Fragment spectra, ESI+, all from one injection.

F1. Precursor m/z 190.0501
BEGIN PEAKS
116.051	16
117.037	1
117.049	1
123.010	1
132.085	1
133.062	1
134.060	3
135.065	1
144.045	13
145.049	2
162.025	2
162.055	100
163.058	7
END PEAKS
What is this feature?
Neutral losses: CO to 162.055, CH2O2 to 144.045, C2H2O3 to 116.051. Tentative formulas, best first: C10H8NO3+ (49% of fragment height). Top candidate: [M+H]+ of C10H7NO3. Assuming C10H8NO3+: peaks explained: 162.055 C9H8NO2+, 144.045 C9H6NO+. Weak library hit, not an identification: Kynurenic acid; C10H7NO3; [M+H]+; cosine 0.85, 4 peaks. RT = 1.1 min

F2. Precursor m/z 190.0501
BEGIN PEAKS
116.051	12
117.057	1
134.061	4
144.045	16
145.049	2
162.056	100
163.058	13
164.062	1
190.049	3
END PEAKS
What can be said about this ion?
Likely Kynurenic acid, O=C(O)c1cc(=O)c2ccccc2[nH]1 (C10H7NO3, [M+H]+). Estimated probability 0.80. RT = 1.2 min.
Chance of each structure for C10H7NO3 [M+H]+: Kynurenic acid, O=C(O)c1cc(=O)c2ccccc2[nH]1 0.80 | 8-hydroxy-2-quinolinecarboxylic acid, O=C(O)c1ccc2cccc(O)c2n1 0.05 | other 0.15
Peaks: 190.049 C10H8NO3+ precursor | 162.056 C9H8NO2+ (CO lost) | 144.045 C9H6NO+ (CH2O2 lost) | 134.061 C8H8NO+ (C2O2 lost)

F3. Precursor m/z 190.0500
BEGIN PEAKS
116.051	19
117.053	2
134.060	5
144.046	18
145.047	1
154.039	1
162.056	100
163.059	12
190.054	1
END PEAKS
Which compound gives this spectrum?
Neutral losses: CO to 162.056, CH2O2 to 144.046, C2H2O3 to 116.051. Formula: undetermined. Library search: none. RT = 1.3 min

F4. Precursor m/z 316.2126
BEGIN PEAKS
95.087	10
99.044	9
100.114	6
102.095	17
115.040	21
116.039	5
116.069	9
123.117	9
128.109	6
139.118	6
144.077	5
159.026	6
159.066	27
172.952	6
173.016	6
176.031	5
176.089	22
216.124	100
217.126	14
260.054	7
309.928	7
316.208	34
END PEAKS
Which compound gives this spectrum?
Tentatively COC(=O)CCC(=O)OCCN1C(C)(C)CC(O)CC1(C)C (C16H29NO5, [M+H]+). Likely class: Fatty Acyls. A better scan would help confirm this. Estimated probability 0.66. RT = 1.5 min.
Chance of each structure for C16H29NO5 [M+H]+: COC(=O)CCC(=O)OCCN1C(C)(C)CC(O)CC1(C)C 0.66 | C=C(CC(=O)OC)OOCCN1C(C)(C)CC(O)CC1(C)C 0.03 | other 0.31
Peaks: 216.124 C10H18NO4+ (C6H12O lost) | 159.066 C7H11O4+ (C9H19NO lost) | 123.117 C9H15+ (C7H15NO5 lost) | 99.044 C5H7O2+

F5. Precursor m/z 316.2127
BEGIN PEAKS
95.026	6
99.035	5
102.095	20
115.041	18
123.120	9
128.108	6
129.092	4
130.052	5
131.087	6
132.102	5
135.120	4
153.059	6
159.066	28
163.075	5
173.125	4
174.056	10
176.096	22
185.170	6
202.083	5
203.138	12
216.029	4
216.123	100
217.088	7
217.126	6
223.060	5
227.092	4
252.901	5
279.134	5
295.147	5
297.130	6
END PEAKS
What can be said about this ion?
Tentatively COC(=O)CCC(=O)OCCN1C(C)(C)CC(O)CC1(C)C (C16H29NO5, [M+H]+). A better scan would help confirm this. Estimated probability 0.65. RT = 1.5 min.
Chance of each structure for C16H29NO5 [M+H]+: COC(=O)CCC(=O)OCCN1C(C)(C)CC(O)CC1(C)C 0.65 | C=C(CC(=O)OC)OOCCN1C(C)(C)CC(O)CC1(C)C 0.03 | other 0.32
Peaks: 216.123 C10H18NO4+ (C6H12O lost) | 163.075 C10H11O2+ (C6H19NO3 lost) | 159.066 C7H11O4+ (C9H19NO lost) | 132.102 C6H14NO2+ (C10H16O3 lost) | 129.092 C7H13O2+ (C9H17NO3 lost) | 115.041 C8H5N+•

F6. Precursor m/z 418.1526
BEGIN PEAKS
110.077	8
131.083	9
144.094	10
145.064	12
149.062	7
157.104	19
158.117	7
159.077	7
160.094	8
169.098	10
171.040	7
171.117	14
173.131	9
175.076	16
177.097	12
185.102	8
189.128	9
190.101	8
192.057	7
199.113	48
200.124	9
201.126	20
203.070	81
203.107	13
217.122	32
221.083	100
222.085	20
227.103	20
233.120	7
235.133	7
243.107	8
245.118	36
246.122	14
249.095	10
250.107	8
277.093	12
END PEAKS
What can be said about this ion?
Low-mass fragments fit 171.117 C13H15+, 171.040 C6H7N2O4+, 159.077 C6H11N2O3+. Formula: undetermined. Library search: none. RT = 2.0 min

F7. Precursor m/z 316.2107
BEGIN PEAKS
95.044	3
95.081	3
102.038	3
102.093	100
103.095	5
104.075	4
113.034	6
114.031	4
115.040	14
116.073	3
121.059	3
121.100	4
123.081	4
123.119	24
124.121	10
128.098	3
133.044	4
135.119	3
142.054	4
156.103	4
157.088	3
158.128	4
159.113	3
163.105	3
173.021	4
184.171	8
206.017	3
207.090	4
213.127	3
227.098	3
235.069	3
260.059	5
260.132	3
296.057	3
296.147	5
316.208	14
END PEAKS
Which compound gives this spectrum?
Ion formula C16H30NO5+; adduct and structure open. A better scan would help confirm this. Some main peaks are unassigned, so the spectrum may be mixed. RT = 2.3 min

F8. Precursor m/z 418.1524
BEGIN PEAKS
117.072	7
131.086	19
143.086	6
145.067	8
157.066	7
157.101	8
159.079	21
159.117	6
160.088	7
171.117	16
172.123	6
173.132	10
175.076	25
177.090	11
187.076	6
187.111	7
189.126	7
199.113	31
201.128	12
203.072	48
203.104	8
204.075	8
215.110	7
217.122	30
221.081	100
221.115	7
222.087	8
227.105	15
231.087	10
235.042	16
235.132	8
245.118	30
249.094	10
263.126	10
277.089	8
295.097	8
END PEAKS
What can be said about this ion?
Low-mass fragments fit 173.132 C13H17+, 171.117 C13H15+, 159.117 C12H15+, 157.101 C12H13+, 143.086 C11H11+, 131.086 C10H11+. Formula: undetermined. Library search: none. RT = 2.4 min

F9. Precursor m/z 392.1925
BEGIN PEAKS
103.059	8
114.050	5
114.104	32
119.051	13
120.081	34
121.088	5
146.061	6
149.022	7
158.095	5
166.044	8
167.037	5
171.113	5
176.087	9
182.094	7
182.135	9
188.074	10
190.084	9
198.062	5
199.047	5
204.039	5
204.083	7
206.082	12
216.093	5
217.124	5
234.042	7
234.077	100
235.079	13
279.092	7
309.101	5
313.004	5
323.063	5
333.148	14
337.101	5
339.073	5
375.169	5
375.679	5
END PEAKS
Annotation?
Ion C18H26N5O5+, likely [M+H]+ of C18H25N5O5; structure open. Likely class: Carboxylic acids and derivatives. Estimated probability 0.75. RT = 2.4 min.
Chance of each structure for C18H25N5O5 [M+H]+: Estatin A, N=C(N)NCCCCNC(=O)C(Cc1ccccc1)NC(=O)C1OC1C(=O)O 0.38 | NCCCCN=C(N)NC(=O)C(Cc1ccccc1)NC(=O)C1OC1C(=O)O 0.10 | other 0.52
Peaks: 375.169 C18H23N4O5+ (NH3 lost) | 234.077 C12H12NO4+ (C6H14N4O lost) | 206.082 C11H12NO3+ (C7H14N4O2 lost) | 199.047 C6H7N4O4+ (C12H19NO lost) | 198.062 C6H8N5O3+ (C12H18O2 lost) | 171.113 C8H15N2O2+ | 146.061 C9H8NO+ | 120.081 C8H10N+

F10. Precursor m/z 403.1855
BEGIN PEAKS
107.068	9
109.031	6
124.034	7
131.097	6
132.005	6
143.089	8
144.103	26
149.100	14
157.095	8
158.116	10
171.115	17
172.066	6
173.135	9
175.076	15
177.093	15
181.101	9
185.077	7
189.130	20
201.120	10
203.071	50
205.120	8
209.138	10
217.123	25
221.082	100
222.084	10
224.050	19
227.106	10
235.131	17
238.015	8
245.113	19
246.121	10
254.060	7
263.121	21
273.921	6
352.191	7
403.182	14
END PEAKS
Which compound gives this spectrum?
Best ion formula, uncertain: C21H27N2O6+. Estimated probability 0.59. RT = 2.5 min.
Peaks: 245.113 C10H17N2O5+ (C11H10O lost) | 227.106 C15H15O2+ (C6H12N2O4 lost) | 221.082 C12H13O4+ (C9H14N2O2 lost) | 217.123 C14H17O2+ (C7H10N2O4 lost) | 209.138 C9H21O5+ (C12H6N2O lost) | 203.071 C12H11O3+ | 185.077 C4H13N2O6+ | 181.101 C14H13+ | 175.076 C11H11O2+

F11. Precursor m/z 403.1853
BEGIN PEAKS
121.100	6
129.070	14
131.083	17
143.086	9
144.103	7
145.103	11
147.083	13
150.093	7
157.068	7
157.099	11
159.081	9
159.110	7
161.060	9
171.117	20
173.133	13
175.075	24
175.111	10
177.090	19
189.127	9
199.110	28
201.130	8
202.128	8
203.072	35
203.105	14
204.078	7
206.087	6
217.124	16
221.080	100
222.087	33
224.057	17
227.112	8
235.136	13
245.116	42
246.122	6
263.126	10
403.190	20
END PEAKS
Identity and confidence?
Low-mass fragments fit 173.133 C13H17+, 171.117 C13H15+, 143.086 C11H11+, 129.070 C10H9+. Formula: undetermined. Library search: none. RT = 2.5 min

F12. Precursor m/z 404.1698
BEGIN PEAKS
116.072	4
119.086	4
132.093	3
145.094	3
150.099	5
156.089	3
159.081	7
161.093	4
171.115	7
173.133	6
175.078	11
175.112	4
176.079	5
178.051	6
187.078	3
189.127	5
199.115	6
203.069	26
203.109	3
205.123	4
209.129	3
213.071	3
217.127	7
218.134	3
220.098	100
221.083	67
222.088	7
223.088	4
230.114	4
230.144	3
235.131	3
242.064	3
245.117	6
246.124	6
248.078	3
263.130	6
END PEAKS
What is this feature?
Best ion formula, uncertain: C21H26NO7+. Estimated probability 0.59. RT = 2.6 min.
Peaks: 263.130 C15H19O4+ (C6H7NO3 lost) | 245.117 C15H17O3+ (C6H9NO4 lost) | 221.083 C15H11NO+• | 220.098 C12H14NO3+ (C9H12O4 lost) | 205.123 C13H17O2+ (C8H9NO5 lost) | 189.127 C13H17O+ | 178.051 C9H8NO3+ | 175.112 C12H15O+ | 173.133 C13H17+ | 159.081 C11H11O+

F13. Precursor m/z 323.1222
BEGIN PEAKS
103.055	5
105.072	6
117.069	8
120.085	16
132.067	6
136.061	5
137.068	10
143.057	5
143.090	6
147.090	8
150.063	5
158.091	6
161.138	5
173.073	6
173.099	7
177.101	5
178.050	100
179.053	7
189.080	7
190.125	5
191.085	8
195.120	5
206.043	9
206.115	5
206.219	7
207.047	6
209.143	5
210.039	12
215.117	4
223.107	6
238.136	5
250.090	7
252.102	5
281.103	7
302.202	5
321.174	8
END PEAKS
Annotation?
Best ion formula, uncertain: C15H19N2O6+. A better scan would help confirm this. Estimated probability 0.69. RT = 2.6 min.
Peaks: 281.103 C14H17O6+ (CH2N2 lost) | 178.050 C9H8NO3+ (C6H11NO3 lost) | 136.061 C4H10NO4+ (C11H9NO2 lost) | 117.069 C9H9+ | 103.055 C8H7+

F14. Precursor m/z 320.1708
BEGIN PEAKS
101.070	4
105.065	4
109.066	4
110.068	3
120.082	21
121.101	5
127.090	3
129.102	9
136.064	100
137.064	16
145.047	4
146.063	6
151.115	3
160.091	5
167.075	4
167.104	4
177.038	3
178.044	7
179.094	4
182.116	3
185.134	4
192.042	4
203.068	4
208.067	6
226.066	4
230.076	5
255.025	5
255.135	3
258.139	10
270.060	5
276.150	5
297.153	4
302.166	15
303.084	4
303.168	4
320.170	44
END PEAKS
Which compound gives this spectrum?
Best ion formula, uncertain: C15H22N5O3+. Estimated probability 0.57. RT = 2.7 min.
Peaks: 320.170 C15H22N5O3+ precursor | 136.064 C7H8N2O+• | 129.102 C6H13N2O+ (C9H9N3O2 lost) | 121.101 C9H13+ (C6H9N5O3 lost) | 120.082 C8H10N+

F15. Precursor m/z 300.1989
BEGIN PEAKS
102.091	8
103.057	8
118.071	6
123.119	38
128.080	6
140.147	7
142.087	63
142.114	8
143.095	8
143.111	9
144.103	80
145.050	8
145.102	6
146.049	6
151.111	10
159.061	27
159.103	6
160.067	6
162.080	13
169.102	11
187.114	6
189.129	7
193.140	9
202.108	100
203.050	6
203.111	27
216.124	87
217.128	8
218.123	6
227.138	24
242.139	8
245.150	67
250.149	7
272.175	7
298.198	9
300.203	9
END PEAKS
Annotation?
Low-mass fragments fit 144.103 C7H14NO2+, 142.087 C7H12NO2+. Formula: undetermined. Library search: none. RT = 2.8 min

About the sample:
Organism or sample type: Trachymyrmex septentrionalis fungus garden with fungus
MS platform: maXis
Material: fungus garden
Method: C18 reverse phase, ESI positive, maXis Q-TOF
Strain: JKS1884
Extract: dichloromethane-methanol 2:1
Title: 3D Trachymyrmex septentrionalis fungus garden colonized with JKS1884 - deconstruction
